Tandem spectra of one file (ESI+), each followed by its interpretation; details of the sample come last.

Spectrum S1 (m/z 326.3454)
strong (>30%): 326.341 [precursor]
medium (5-30%): 256.263 [C16H34NO+ (loss of C5H10)]
weak (<5%): 86.057 102.087 116.102 130.127 151.033 159.160 173.181 190.926 199.105 214.215 [C13H28NO+] 251.117 257.264 258.278 [C16H36NO+ (loss of C5H8)] 284.298 [C18H38NO+ (loss of C3H6)] 291.942 322.324
Interpretation: Tentatively amylamine-C16:0, CCCCCCCCCCCCCCCC(=O)NCCCCC or a related isomer (C21H43NO, [M+H]+). A better scan would help confirm this. Confidence 0.63. It comes off at 9.7 min.
Structure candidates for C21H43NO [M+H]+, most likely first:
- 28% amylamine-C16:0, CCCCCCCCCCCCCCCC(=O)NCCCCC
- 5% N-(3-methylbutyl)hexadecanamide, CCCCCCCCCCCCCCCC(=O)NCCC(C)C
- 67% other

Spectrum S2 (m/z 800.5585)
strong (>30%): 624.513 [C37H70NO6+] 800.550 [precursor]
medium (5-30%): 216.988 227.068 [C14H11O3+] 382.312 [C26H40NO+] 441.299 445.394 530.305 561.269 625.516 626.531 [C37H72NO6+] 666.520 [C35H72NO10+]
weak (<5%): 135.843 226.960 311.918 323.174 440.326 [C21H46NO8+] 797.356
Interpretation: Ion formula probably C43H78NO12+. This ion alone may not settle the call. Confidence 0.57. It comes off at 9.5 min.

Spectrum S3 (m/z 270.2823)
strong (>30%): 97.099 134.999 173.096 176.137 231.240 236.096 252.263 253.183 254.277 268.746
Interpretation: Ion formula probably C17H36NO+. A better scan would help confirm this. It comes off at 9.7 min.

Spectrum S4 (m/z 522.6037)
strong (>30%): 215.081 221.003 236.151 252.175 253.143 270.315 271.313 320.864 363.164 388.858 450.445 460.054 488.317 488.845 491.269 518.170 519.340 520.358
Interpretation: Ion formula probably C36H76N+. A better scan would help confirm this. It comes off at 9.9 min.

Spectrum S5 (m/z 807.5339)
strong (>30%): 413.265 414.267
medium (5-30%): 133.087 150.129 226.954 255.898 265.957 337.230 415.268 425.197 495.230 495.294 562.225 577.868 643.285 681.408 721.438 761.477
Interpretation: Ion formula probably C44H81KO8P+. This ion alone may not settle the call. Confidence 0.64. It comes off at 10.1 min.

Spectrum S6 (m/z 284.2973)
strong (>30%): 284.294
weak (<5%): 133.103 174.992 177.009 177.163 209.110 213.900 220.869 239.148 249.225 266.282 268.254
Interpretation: Ion formula probably C18H38NO+. It comes off at 10.1 min.

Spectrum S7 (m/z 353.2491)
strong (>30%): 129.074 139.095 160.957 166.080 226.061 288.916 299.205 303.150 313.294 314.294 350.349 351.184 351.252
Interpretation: Ion formula probably C22H34NaO2+. This ion alone may not settle the call. It comes off at 9.4 min.

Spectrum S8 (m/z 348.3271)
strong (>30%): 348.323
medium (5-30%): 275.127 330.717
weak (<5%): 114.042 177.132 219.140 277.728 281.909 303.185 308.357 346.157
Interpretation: Ion formula probably C21H43NNaO+. This ion alone may not settle the call. It comes off at 9.7 min.

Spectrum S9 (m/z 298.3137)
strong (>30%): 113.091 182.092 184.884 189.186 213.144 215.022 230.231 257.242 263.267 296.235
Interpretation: Ion formula probably C19H40NO+. A better scan would help confirm this. It comes off at 9.8 min.

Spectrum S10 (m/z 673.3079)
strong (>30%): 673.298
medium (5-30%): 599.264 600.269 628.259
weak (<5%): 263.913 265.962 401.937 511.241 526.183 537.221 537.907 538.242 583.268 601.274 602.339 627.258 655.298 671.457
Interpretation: Ion formula probably C38H42N4NaO6+. A better scan would help confirm this. It comes off at 10.0 min.

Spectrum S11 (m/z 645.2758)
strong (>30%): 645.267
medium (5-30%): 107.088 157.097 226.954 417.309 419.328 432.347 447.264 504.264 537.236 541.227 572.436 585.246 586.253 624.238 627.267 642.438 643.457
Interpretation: Ion formula probably C36H38N4NaO6+. This ion alone may not settle the call. It comes off at 9.3 min.

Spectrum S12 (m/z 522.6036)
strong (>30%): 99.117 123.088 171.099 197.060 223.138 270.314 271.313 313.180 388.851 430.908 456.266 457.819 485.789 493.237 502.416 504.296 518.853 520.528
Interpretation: Ion formula probably C36H76N+. A better scan would help confirm this. It comes off at 9.3 min.

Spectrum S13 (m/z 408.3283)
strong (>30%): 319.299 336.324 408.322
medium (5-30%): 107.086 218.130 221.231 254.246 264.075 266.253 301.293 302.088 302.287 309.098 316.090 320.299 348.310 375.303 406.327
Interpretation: Ion formula probably C26H43NNaO+. This ion alone may not settle the call. It comes off at 9.7 min.

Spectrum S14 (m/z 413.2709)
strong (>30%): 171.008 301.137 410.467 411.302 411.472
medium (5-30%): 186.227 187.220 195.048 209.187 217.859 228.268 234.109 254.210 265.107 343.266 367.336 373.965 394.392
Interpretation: Ion formula probably C24H38NaO4+. A better scan would help confirm this. It comes off at 10.1 min.

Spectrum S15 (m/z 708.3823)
strong (>30%): 600.332 690.365 [C41H48N5O5+ (loss of H2O)] 691.370 708.373 [precursor]
medium (5-30%): 158.962 294.942 465.228 487.203 501.223 530.237 549.225 [C35H33O6+] 591.366 [C38H47N4O2+] 601.332 617.332 618.335 692.367 706.358 706.442
Interpretation: Ion formula probably C41H50N5O6+. A better scan would help confirm this. Confidence 0.71. It comes off at 9.4 min.

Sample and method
Organism or sample type: Cyanobacteria
Acquired on: maXis
Preparation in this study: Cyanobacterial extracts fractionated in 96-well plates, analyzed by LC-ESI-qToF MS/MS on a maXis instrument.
Sample: method: LC-ESI-qToF MS/MS, maXis
Title: Cyanobacteria
